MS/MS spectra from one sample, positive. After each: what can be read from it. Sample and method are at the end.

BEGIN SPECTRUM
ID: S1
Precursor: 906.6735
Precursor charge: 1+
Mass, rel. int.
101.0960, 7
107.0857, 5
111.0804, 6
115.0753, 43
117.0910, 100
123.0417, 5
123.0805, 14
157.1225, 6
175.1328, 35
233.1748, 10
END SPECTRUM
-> Likely CC(O)COC(C)COC(C)COC(C)COC(C)COC(C)COC(C)COC(C)COC(C)COC(C)COC(C)COC(C)COC(C)COC(C)COC(C)CO (C45H92O16, [M+NH4]+). RT 458 s.
Possible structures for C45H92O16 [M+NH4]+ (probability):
0.73 CC(O)COC(C)COC(C)COC(C)COC(C)COC(C)COC(C)COC(C)COC(C)COC(C)COC(C)COC(C)COC(C)COC(C)COC(C)CO
0.27 not listed
Annotated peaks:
m/z 233.1748 C12H25O4+
m/z 175.1328 C9H19O3+
m/z 157.1225 C9H17O2+
m/z 123.0805 C8H11O+
m/z 117.0910 C6H13O2+
m/z 115.0753 C6H11O2+
m/z 111.0804 C7H11O+
m/z 107.0857 C8H11+
m/z 101.0960 C6H13O+

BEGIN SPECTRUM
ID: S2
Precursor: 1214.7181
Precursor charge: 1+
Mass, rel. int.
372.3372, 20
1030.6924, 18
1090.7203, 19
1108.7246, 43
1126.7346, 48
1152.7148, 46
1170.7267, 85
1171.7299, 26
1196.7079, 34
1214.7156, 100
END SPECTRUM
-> [M+H]+ of C61H103N3O21; a weak lead is Malonylniphimycin, CNC(=N)NCCCC=CCCCC(C)CC(C)C1OC(=O)C(C)C(O)C=CC(C)C(O)CC(O)C(C)C(O)CCC(C)C(O)CC2(O)OC(CC(OC(=O)CC(=O)O)CC(O)CC(O)CC(O)C=CC=CC1C)CC(OC(=O)CC(=O)O)C2O or something close to it. Likely class: Carboxylic acids and derivatives. RT 459 s.
Possible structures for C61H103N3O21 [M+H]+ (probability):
0.18 Malonylniphimycin, CNC(=N)NCCCC=CCCCC(C)CC(C)C1OC(=O)C(C)C(O)C=CC(C)C(O)CC(O)C(C)C(O)CCC(C)C(O)CC2(O)OC(CC(OC(=O)CC(=O)O)CC(O)CC(O)CC(O)C=CC=CC1C)CC(OC(=O)CC(=O)O)C2O
0.82 not listed
Annotated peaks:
m/z 1214.7156 C61H104N3O21+ (precursor)
m/z 1196.7079 C61H102N3O20+
m/z 1170.7267 C60H104N3O19+
m/z 1152.7148 C60H102N3O18+
m/z 1126.7346 C59H104N3O17+
m/z 1108.7246 C59H102N3O16+
m/z 372.3372 C24H42N3+

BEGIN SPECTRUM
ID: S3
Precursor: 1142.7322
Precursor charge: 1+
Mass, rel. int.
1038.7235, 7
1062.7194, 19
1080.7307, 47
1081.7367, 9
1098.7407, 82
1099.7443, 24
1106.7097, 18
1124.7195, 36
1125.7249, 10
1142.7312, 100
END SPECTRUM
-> [M+H]+ of C59H103N3O18; a weak lead is Niphimycin, CNC(=N)NCCCC=CCCCC(C)CC(C)C1OC(=O)C(C)C(O)C=CC(C)C(O)CC(O)C(C)C(O)CCC(C)C(O)CC2(O)OC(CC(OC(=O)CC(=O)O)CC(O)CC(O)C(C)C(O)C=CC=CC1C)CC(O)C2O or something close to it. Likely class: Macrolides and analogues. RT 460 s.
Possible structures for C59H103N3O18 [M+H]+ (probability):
0.25 Niphimycin, CNC(=N)NCCCC=CCCCC(C)CC(C)C1OC(=O)C(C)C(O)C=CC(C)C(O)CC(O)C(C)C(O)CCC(C)C(O)CC2(O)OC(CC(OC(=O)CC(=O)O)CC(O)CC(O)C(C)C(O)C=CC=CC1C)CC(O)C2O
0.21 Scopafungin, CC(CCCC=CCCCN(C)C(=N)N)CC(C)C1OC(=O)C(C)C(O)C=CC(C)C(O)C(C)C(O)C(C)C(O)CCCC(O)CC2(O)OC(CC(OC(=O)CC(=O)O)CC(O)CC(O)C(C)C(O)C=CC=CC1C)CC(O)C2O
0.11 niphimycin C, CN=C(N)NCCCC=CCCCC(C)CC(C)C1OC(=O)C(C)C(O)C=CC(C)C(O)CC(O)C(C)C(O)CCC(C)C(O)CC2(O)OC(CC(O)CC(OC(=O)CC(=O)O)CC(O)C(C)C(O)C=CC=CC1C)CC(O)C2O
0.43 not listed
Annotated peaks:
m/z 1142.7312 C59H104N3O18+ (precursor)
m/z 1124.7195 C59H102N3O17+
m/z 1106.7097 C59H100N3O16+
m/z 1098.7407 C58H104N3O16+
m/z 1080.7307 C58H102N3O15+
m/z 1062.7194 C58H100N3O14+
m/z 1038.7235 C56H100N3O14+

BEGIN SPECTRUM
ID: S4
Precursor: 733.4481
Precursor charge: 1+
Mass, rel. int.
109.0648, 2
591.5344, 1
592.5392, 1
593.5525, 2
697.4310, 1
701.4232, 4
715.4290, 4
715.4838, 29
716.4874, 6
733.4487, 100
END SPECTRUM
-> Ion formula C39H66NaO11+; adduct and structure open. Another ion of the same compound would help confirm this. RT 460 s.

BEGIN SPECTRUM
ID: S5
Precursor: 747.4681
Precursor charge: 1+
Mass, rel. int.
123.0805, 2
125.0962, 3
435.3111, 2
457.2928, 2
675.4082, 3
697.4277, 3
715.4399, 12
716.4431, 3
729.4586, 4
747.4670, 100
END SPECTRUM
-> [M+Na]+ of C40H68O11; a weak lead is Nigericin, COC1CC(CC2CCC(C)C(C(C)C(=O)O)O2)OC2(OC(C)(C3CCC(C)(C4OC(C5OC(O)(CO)C(C)CC5C)CC4C)O3)CC2C)C1C or something close to it. Another ion of the same compound would help confirm this. RT 462 s.
Annotated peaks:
m/z 747.4670 C40H68NaO11+ (precursor)
m/z 715.4399 C39H64NaO10+
m/z 457.2928 C26H42NaO5+
m/z 435.3111 C26H43O5+
m/z 125.0962 C8H13O+
m/z 123.0805 C8H11O+

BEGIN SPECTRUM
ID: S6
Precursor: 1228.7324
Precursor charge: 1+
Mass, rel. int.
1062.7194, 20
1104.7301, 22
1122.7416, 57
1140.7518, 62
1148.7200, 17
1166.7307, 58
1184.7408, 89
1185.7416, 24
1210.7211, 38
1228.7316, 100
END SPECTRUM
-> [M+H]+ of C62H105N3O21; a weak lead is Niphimycin E, CNC(=N)NCCCC=CCCCC(C)CC(C)C1OC(=O)C(C)C(O)C=CC(C)C(O)CC(O)C(C)C(O)CCC(C)C(OC(=O)CC(=O)O)CC2(O)OC(CC(OC(=O)CC(=O)O)CC(O)CC(O)C(C)C(O)C=CC=CC1C)CC(O)C2O or something close to it. Likely class: Carboxylic acids and derivatives. RT 464 s.
Possible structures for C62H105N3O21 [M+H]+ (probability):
0.16 19-O-malonylniphimycin, CNC(=N)NCCCC=CCCCC(C)CC(C)C1OC(=O)C(C)C(O)C=CC(C)C(O)CC(O)C(C)C(O)CCC(C)C(O)CC2(O)OC(CC(OC(=O)CC(=O)O)CC(O)CC(O)C(C)C(O)C=CC=CC1C)CC(OC(=O)CC(=O)O)C2O
0.09 Niphimycin D, CN=C(N)NCCCC=CCCCC(C)CC(C)C1OC(=O)C(C)C(O)C=CC(C)C(O)CC(O)C(C)C(O)CCC(C)C(O)CC2(O)OC(CC(O)CC(OC(=O)CC(=O)O)CC(O)C(C)C(O)C=CC=CC1C)CC(OC(=O)CC(=O)O)C2O
0.04 Niphimycin E, CNC(=N)NCCCC=CCCCC(C)CC(C)C1OC(=O)C(C)C(O)C=CC(C)C(O)CC(O)C(C)C(O)CCC(C)C(OC(=O)CC(=O)O)CC2(O)OC(CC(OC(=O)CC(=O)O)CC(O)CC(O)C(C)C(O)C=CC=CC1C)CC(O)C2O
0.03 CNC(=N)NCCCC=CCCCC(C)CC(C)C1OC(=O)C(C)C(O)C=CC(C)C(O)CC(O)C(C)C(O)CCC(C)C(O)CC2(O)OC(CC(OC(=O)CC(=O)O)CC(O)CC(O)C(C)C(O)C=CC=CC1C)CC(O)C2OC(=O)CC(=O)O
0.68 not listed
Annotated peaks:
m/z 1228.7316 C62H106N3O21+ (precursor)
m/z 1210.7211 C62H104N3O20+
m/z 1184.7408 C61H106N3O19+
m/z 1166.7307 C61H104N3O18+
m/z 1148.7200 C61H102N3O17+
m/z 1140.7518 C60H106N3O17+
m/z 1122.7416 C60H104N3O16+
m/z 1104.7301 C60H102N3O15+
m/z 1062.7194 C58H100N3O14+

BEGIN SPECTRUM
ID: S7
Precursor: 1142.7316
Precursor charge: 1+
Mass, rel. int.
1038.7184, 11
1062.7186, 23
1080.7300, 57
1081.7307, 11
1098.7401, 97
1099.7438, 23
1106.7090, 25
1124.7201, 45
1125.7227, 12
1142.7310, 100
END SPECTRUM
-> [M+H]+ of C59H103N3O18; a weak lead is Niphimycin, CNC(=N)NCCCC=CCCCC(C)CC(C)C1OC(=O)C(C)C(O)C=CC(C)C(O)CC(O)C(C)C(O)CCC(C)C(O)CC2(O)OC(CC(OC(=O)CC(=O)O)CC(O)CC(O)C(C)C(O)C=CC=CC1C)CC(O)C2O or something close to it. RT 466 s.
Possible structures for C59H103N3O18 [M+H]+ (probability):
0.25 Niphimycin, CNC(=N)NCCCC=CCCCC(C)CC(C)C1OC(=O)C(C)C(O)C=CC(C)C(O)CC(O)C(C)C(O)CCC(C)C(O)CC2(O)OC(CC(OC(=O)CC(=O)O)CC(O)CC(O)C(C)C(O)C=CC=CC1C)CC(O)C2O
0.21 Scopafungin, CC(CCCC=CCCCN(C)C(=N)N)CC(C)C1OC(=O)C(C)C(O)C=CC(C)C(O)C(C)C(O)C(C)C(O)CCCC(O)CC2(O)OC(CC(OC(=O)CC(=O)O)CC(O)CC(O)C(C)C(O)C=CC=CC1C)CC(O)C2O
0.11 niphimycin C, CN=C(N)NCCCC=CCCCC(C)CC(C)C1OC(=O)C(C)C(O)C=CC(C)C(O)CC(O)C(C)C(O)CCC(C)C(O)CC2(O)OC(CC(O)CC(OC(=O)CC(=O)O)CC(O)C(C)C(O)C=CC=CC1C)CC(O)C2O
0.43 not listed
Annotated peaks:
m/z 1142.7310 C59H104N3O18+ (precursor)
m/z 1124.7201 C59H102N3O17+
m/z 1106.7090 C59H100N3O16+
m/z 1098.7401 C58H104N3O16+
m/z 1080.7300 C58H102N3O15+
m/z 1062.7186 C58H100N3O14+
m/z 1038.7184 C56H100N3O14+

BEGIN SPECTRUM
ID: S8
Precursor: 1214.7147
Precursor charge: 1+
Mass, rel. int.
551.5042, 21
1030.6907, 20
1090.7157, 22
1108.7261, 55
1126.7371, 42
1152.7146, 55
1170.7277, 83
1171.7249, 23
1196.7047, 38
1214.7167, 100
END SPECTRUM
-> [M+H]+ of C61H103N3O21; a weak lead is Malonylniphimycin, CNC(=N)NCCCC=CCCCC(C)CC(C)C1OC(=O)C(C)C(O)C=CC(C)C(O)CC(O)C(C)C(O)CCC(C)C(O)CC2(O)OC(CC(OC(=O)CC(=O)O)CC(O)CC(O)CC(O)C=CC=CC1C)CC(OC(=O)CC(=O)O)C2O or something close to it. RT 466 s.
Possible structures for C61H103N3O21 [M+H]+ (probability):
0.18 Malonylniphimycin, CNC(=N)NCCCC=CCCCC(C)CC(C)C1OC(=O)C(C)C(O)C=CC(C)C(O)CC(O)C(C)C(O)CCC(C)C(O)CC2(O)OC(CC(OC(=O)CC(=O)O)CC(O)CC(O)CC(O)C=CC=CC1C)CC(OC(=O)CC(=O)O)C2O
0.82 not listed
Annotated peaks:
m/z 1214.7167 C61H104N3O21+ (precursor)
m/z 1196.7047 C61H102N3O20+
m/z 1170.7277 C60H104N3O19+
m/z 1152.7146 C60H102N3O18+
m/z 1126.7371 C59H104N3O17+
m/z 1108.7261 C59H102N3O16+
m/z 1090.7157 C59H100N3O15+

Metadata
Organism: Streptomyces sp.
Instrument: Q Exactive
This injection: method: C18 reversed phase, positive mode DDA, Q Exactive; material: culture extract; time: 14 days; extract: methanol; medium: ISP-2 agar
Study: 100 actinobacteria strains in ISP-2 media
